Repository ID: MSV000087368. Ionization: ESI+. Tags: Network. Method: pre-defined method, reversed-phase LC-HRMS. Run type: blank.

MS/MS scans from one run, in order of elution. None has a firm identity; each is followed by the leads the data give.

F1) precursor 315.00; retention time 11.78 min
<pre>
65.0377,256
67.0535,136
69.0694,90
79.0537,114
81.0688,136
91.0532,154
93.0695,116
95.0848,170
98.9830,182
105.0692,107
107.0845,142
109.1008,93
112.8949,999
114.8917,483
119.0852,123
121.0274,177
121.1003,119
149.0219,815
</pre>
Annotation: Likely inorganic or metal-containing ion. This scan alone may not settle the call. Confidence 0.78.

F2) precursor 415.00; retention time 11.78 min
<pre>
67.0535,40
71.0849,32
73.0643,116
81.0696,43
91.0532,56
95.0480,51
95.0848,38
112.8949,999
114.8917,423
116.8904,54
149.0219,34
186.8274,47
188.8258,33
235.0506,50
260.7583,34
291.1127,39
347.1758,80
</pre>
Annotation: Likely inorganic or metal-containing ion. This scan alone may not settle the call. Confidence 0.78.

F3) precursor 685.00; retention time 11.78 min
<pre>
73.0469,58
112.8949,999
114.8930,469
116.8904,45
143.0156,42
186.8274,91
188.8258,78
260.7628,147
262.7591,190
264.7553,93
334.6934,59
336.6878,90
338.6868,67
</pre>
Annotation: Likely inorganic or metal-containing ion. Confidence 0.80.
